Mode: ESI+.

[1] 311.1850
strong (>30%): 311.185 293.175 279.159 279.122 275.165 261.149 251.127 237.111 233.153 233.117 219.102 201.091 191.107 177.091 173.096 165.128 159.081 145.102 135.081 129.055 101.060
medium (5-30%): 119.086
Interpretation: Small ions: 165.128 C11H17O+, 145.102 C11H13+, 135.081 C9H11O+, 129.055 C6H9O3+, 119.086 C9H11+, 101.060 C5H9O2+. Formula: undetermined. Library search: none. tR 515 s.

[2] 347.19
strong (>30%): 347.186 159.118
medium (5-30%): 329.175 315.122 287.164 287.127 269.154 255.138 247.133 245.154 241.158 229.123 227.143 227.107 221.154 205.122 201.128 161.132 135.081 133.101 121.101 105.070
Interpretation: Small ions: 161.132 C12H17+, 159.118 C12H15+, 135.081 C9H11O+, 133.101 C10H13+, 121.101 C9H13+, 105.070 C8H9+. Formula: undetermined. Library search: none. tR 516 s.

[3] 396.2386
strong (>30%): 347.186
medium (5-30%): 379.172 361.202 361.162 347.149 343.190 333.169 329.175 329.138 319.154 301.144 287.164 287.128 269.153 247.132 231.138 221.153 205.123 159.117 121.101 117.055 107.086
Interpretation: Small ions: 159.117 C12H15+, 121.101 C9H13+, 117.055 C5H9O3+, 107.086 C8H11+. Formula: undetermined. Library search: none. tR 517 s.

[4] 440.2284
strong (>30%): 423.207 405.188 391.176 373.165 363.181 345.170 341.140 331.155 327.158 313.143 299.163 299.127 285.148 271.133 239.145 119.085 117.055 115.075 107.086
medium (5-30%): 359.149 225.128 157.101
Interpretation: Small ions: 157.101 C12H13+, 119.085 C9H11+, 117.055 C5H9O3+, 115.075 C6H11O2+, 107.086 C8H11+. Formula: undetermined. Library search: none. tR 518 s.

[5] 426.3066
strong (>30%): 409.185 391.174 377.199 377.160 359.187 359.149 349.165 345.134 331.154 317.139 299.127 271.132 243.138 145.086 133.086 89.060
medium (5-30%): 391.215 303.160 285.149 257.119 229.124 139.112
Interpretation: Small ions: 145.086 C7H13O3+, 139.112 C9H15O+, 133.086 C6H13O3+, 89.060 C4H9O2+. Formula: undetermined. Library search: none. tR 519 s.

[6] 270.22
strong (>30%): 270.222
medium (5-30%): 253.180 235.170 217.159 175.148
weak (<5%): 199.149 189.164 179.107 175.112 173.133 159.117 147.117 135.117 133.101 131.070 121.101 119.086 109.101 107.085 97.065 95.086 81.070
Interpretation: Small ions: 173.133 C13H17+, 159.117 C12H15+, 147.117 C11H15+, 135.117 C10H15+, 133.101 C10H13+, 121.101 C9H13+, 119.086 C9H11+, 109.101 C8H13+, 107.085 C8H11+, 95.086 C7H11+, 81.070 C6H9+. Formula: undetermined. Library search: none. tR 519 s.

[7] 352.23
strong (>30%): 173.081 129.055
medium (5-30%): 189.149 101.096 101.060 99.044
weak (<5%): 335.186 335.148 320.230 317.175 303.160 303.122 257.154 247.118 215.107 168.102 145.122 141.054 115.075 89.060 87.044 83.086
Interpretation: Small ions: 129.055 C6H9O3+, 101.096 C6H13O+, 101.060 C5H9O2+, 99.044 C5H7O2+. Formula: undetermined. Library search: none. tR 522 s.

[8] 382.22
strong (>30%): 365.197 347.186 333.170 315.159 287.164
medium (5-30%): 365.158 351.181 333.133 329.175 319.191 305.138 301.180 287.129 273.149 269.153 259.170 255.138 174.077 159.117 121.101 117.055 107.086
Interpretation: Small ions: 174.077 C7H12NO4+, 159.117 C12H15+, 121.101 C9H13+, 117.055 C5H9O3+, 107.086 C8H11+. Formula: undetermined. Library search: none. tR 522 s.

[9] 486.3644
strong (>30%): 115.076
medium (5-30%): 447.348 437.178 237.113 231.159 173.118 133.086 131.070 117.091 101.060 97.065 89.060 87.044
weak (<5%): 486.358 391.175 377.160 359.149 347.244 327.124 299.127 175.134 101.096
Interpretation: Small ions: 173.118 C9H17O3+, 133.086 C6H13O3+, 131.070 C6H11O3+, 117.091 C6H13O2+, 115.076 C6H11O2+, 101.060 C5H9O2+, 97.065 C6H9O+, 89.060 C4H9O2+, 87.044 C4H7O2+. Formula: undetermined. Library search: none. tR 524 s.

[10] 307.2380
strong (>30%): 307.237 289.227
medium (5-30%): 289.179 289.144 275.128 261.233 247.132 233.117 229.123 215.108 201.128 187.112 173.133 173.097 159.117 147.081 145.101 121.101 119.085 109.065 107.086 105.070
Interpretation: Small ions: 159.117 C12H15+, 145.101 C11H13+, 121.101 C9H13+, 119.085 C9H11+, 109.065 C7H9O+, 107.086 C8H11+, 105.070 C8H9+. Formula: undetermined. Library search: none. tR 526 s.

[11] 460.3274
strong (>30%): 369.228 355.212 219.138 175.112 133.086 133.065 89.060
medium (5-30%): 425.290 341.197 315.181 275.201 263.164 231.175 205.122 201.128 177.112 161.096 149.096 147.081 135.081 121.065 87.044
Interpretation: Small ions: 149.096 C10H13O+, 135.081 C9H11O+, 133.086 C6H13O3+, 121.065 C8H9O+, 89.060 C4H9O2+, 87.044 C4H7O2+. Formula: undetermined. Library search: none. tR 529 s.

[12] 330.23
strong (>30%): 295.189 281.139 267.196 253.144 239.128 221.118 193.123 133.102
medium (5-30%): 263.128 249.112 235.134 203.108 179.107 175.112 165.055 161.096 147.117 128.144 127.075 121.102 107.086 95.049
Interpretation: Small ions: 128.144 C8H18N+, 127.075 C7H11O2+, 121.102 C9H13+, 107.086 C8H11+, 95.049 C6H7O+. Formula: undetermined. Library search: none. tR 530 s.

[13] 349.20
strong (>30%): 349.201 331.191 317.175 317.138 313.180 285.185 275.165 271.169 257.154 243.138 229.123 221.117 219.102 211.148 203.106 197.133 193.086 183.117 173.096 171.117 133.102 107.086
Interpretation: Small ions: 171.117 C13H15+, 133.102 C10H13+, 107.086 C8H11+. Formula: undetermined. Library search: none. tR 531 s.

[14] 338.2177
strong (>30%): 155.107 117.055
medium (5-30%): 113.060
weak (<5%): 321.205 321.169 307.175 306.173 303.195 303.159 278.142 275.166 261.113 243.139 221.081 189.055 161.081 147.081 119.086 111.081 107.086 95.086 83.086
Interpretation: Small ions: 117.055 C5H9O3+, 113.060 C6H9O2+. Formula: undetermined. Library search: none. tR 531 s.

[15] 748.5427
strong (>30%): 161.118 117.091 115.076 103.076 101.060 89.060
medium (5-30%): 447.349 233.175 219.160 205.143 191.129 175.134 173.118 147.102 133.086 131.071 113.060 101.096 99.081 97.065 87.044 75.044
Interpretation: Small ions: 161.118 C8H17O3+, 147.102 C7H15O3+, 133.086 C6H13O3+, 131.071 C6H11O3+, 117.091 C6H13O2+, 115.076 C6H11O2+, 113.060 C6H9O2+, 103.076 C5H11O2+, 101.096 C6H13O+, 101.060 C5H9O2+, 99.081 C6H11O+, 97.065 C6H9O+, 89.060 C4H9O2+, 87.044 C4H7O2+, 75.044 C3H7O2+. Formula: undetermined. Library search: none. tR 531 s.

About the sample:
Source given for the study: environmental samples
Mass spectrometer: Q Exactive
Study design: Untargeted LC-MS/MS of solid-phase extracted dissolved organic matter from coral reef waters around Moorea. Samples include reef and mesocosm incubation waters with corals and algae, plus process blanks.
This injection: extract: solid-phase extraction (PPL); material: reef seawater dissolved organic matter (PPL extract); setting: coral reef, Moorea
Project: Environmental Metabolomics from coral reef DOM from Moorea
